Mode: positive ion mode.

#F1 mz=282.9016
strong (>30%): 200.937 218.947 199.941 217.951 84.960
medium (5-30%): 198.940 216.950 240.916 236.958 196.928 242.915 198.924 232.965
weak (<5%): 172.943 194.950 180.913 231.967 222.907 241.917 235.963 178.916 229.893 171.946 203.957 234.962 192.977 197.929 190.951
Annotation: Likely inorganic or metal-containing ion. Observed at 1.1 min.

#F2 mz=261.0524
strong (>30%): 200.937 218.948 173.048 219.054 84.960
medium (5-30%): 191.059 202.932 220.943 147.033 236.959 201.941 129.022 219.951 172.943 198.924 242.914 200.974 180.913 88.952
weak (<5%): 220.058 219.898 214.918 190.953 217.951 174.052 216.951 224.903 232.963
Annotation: Likely inorganic or metal-containing ion. Observed at 1.0 min.

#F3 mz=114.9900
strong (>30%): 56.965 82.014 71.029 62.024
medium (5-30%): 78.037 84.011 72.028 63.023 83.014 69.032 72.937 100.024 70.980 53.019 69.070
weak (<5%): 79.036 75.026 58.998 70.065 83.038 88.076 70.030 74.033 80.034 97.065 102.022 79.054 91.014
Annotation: No annotation. Observed at 1.1 min.

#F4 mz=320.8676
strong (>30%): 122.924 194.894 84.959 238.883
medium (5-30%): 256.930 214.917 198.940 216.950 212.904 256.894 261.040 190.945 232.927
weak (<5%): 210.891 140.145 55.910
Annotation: Likely inorganic or metal-containing ion. Observed at 1.1 min.

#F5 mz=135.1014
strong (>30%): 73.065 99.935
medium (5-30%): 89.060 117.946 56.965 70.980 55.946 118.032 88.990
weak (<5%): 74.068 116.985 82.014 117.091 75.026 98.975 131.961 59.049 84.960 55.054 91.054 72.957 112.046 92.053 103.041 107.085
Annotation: Likely 2-(2-Ethoxyethoxy)ethanol, CCOCCOCCO (C6H14O3, [M+H]+). Class: Organooxygen compounds. Observed at 1.1 min.
Assigned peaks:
  89.060 C4H9O2+ loss of C2H6O
  73.065 C4H9O+ from *CCOCC
Structure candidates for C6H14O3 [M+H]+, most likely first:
  2-(2-Ethoxyethoxy)ethanol, CCOCCOCCO (77%)
  not listed (23%)

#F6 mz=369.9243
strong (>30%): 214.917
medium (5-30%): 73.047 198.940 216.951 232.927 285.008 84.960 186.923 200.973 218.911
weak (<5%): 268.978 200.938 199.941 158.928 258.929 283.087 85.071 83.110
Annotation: Likely inorganic or metal-containing ion. Observed at 1.0 min.

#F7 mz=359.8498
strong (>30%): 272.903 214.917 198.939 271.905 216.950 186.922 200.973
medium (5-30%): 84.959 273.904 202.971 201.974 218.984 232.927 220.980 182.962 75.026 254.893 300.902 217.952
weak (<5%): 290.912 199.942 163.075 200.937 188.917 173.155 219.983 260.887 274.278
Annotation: Likely inorganic or metal-containing ion. Observed at 1.0 min.

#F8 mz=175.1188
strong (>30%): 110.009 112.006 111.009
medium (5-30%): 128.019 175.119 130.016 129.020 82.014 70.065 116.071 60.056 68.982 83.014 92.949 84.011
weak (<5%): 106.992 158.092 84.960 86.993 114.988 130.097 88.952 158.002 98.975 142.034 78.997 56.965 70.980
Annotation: The ion is C6H15N4O2+. A better scan would help confirm this. Some main peaks are unassigned, so the spectrum may be mixed. Observed at 1.0 min.

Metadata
Organisms in the study include: Bacteria, Fungi
Instrument: Q Exactive Plus
Study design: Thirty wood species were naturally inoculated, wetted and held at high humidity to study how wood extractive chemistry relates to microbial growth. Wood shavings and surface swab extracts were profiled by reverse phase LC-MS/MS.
Sample metadata: method: reverse phase LC-MS/MS, Q Exactive Plus; extract: 50% methanol soak; material: wood shavings extract
Study: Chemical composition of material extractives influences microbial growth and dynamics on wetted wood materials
Tags: metabolomics, built environment, wood
